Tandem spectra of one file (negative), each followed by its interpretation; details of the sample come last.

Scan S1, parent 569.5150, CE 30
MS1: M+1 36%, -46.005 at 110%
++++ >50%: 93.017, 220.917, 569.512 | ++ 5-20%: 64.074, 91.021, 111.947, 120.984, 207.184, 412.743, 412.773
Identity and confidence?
Ion formula C35H69O5-; adduct and structure open. Another ion of the same compound would help confirm this. Some main peaks are unassigned, so the spectrum may be mixed. Elutes at 1196 s.

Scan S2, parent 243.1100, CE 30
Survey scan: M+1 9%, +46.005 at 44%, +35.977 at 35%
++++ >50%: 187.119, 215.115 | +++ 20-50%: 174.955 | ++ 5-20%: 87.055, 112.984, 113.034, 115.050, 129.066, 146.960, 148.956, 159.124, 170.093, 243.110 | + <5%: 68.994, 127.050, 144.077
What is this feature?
Reads as magnesium adduct ion (MgC11H15N4O-). Elutes at 1196 s.

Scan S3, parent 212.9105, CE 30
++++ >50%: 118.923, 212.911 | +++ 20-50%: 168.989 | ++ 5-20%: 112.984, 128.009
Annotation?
Likely inorganic or metal-containing ion. Elutes at 1196 s.

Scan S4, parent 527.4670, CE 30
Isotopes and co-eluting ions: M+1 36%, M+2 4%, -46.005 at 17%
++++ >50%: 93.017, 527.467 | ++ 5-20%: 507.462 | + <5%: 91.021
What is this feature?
Ion formula C32H63O5-; adduct and structure open. Another ion of the same compound would help confirm this. Some main peaks are unassigned, so the spectrum may be mixed. Elutes at 1197 s.

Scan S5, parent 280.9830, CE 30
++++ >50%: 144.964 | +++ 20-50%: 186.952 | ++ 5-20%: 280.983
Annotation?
Likely inorganic or metal-containing ion. The spectrum may be mixed. Elutes at 1197 s.

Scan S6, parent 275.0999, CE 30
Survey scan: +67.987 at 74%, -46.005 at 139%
++++ >50%: 229.094 [C8H13N4O4- (CH2O2 lost)] | +++ 20-50%: 113.035 [C4H5N2O2- (C5H10N2O4 lost)], 115.050 [C4H7N2O2- (C5H8N2O4 lost)], 115.920, 201.099 [C7H13N4O3- (C2H2O3 lost)] | ++ 5-20%: 87.055, 100.932, 112.984, 139.001, 142.858, 158.975, 223.789, 223.802, 237.978 | + <5%: 68.933, 84.108, 261.036
Which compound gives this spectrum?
Tentative composition C9H15N4O6-. Elutes at 1197 s.

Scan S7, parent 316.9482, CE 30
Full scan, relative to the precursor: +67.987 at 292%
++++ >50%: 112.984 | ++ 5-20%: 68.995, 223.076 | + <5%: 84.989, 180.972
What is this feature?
Likely inorganic or metal-containing ion. Elutes at 1197 s.

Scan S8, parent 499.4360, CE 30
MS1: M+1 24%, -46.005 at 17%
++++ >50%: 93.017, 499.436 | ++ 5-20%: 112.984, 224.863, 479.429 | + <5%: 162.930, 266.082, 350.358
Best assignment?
Tentative composition C30H59O5-. Another ion of the same compound would help confirm this. Some main peaks are unassigned, so the spectrum may be mixed. Elutes at 1197 s.

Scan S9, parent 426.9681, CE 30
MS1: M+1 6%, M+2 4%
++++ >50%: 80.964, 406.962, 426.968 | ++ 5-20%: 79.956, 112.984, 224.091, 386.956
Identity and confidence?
Likely inorganic or metal-containing ion. Elutes at 1198 s.

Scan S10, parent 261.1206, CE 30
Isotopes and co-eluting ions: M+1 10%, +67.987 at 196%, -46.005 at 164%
++++ >50%: 187.119 [C7H15N4O2- (C2H2O3 lost)], 215.115 [C8H15N4O3- (CH2O2 lost)] | +++ 20-50%: 128.882, 146.922 | ++ 5-20%: 87.055, 90.932, 102.932, 112.984, 113.034, 144.991, 159.124 [C6H15N4O- (C3H2O4 lost)], 223.961, 224.085 | + <5%: 56.927, 81.978, 105.979, 166.810, 167.011, 207.949, 208.150, 211.163, 224.074
What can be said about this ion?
Tentative composition C9H17N4O5-. Elutes at 1198 s.

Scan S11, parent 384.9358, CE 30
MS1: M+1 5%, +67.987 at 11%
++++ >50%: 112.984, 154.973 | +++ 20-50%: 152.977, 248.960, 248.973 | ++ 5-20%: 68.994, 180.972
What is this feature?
Likely inorganic or metal-containing ion. Elutes at 1198 s.

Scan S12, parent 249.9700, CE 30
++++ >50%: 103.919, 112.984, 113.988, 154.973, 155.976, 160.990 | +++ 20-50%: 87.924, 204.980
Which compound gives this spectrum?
Likely inorganic or metal-containing ion. The spectrum may be mixed. Elutes at 1198 s.

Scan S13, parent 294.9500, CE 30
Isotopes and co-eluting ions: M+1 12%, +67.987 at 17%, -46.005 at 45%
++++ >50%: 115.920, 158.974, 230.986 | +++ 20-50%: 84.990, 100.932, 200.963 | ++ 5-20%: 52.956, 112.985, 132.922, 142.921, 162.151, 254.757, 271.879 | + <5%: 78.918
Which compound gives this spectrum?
Likely inorganic or metal-containing ion. Elutes at 1199 s.

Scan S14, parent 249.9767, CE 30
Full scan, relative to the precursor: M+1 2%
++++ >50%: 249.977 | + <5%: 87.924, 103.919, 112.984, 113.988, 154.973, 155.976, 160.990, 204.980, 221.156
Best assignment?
Likely inorganic or metal-containing ion. Elutes at 1199 s.

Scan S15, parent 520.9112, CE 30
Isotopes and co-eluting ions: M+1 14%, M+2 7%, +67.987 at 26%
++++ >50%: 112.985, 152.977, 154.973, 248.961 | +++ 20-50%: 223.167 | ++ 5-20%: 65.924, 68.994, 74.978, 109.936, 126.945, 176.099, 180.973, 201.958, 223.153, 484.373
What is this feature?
Likely inorganic or metal-containing ion. Elutes at 1199 s.

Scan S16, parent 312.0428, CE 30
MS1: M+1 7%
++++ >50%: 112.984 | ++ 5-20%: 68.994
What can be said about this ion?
Likely inorganic or metal-containing ion. Elutes at 1199 s.

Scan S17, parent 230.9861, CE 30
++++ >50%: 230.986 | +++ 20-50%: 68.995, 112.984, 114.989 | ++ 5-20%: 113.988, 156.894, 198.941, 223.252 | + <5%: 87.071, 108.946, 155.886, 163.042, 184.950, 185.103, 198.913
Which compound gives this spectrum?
Likely inorganic or metal-containing ion. Elutes at 1199 s.

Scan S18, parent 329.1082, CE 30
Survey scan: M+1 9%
++++ >50%: 112.984 [C2F3O2-] | +++ 20-50%: 68.994
Identity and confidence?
Ion C10H16F3N4O5-, likely [M+CF3COO]- of C8H16N4O3; structure open. Another ion of the same compound would help confirm this. Elutes at 1199 s.

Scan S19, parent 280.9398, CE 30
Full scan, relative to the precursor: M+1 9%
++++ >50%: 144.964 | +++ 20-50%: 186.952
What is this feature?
Likely inorganic or metal-containing ion. Elutes at 1199 s.

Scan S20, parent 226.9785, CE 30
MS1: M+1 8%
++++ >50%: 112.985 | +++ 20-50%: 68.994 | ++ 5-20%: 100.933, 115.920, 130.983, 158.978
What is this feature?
Likely inorganic or metal-containing ion. Elutes at 1199 s.

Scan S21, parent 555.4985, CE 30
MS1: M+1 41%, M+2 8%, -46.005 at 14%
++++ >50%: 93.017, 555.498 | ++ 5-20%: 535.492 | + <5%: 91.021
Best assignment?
Tentative composition C34H67O5-. Another ion of the same compound would help confirm this. Some main peaks are unassigned, so the spectrum may be mixed. Elutes at 1200 s.

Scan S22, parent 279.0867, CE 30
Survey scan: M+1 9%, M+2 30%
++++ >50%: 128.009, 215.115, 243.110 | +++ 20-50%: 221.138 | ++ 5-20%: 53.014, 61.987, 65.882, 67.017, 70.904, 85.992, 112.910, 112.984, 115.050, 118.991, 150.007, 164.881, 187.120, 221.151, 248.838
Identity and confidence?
Neutral losses: HCl to 243.110. Ranked ion formulas (unconfirmed): C9H16ClN4O4-, score 0.12. Elutes at 1200 s.

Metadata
Acquired on: Thermo Q Exactive HF-X Orbitrap
Study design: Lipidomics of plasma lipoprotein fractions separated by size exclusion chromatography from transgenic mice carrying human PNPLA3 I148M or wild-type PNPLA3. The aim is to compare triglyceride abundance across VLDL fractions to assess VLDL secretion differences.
Method: reversed phase C30, polarity switching
Run type: pooled QC
Run details: material: Blood (plasma); sec fraction: QC Pool; sample source: Plasma VLDL Fraction
Dataset: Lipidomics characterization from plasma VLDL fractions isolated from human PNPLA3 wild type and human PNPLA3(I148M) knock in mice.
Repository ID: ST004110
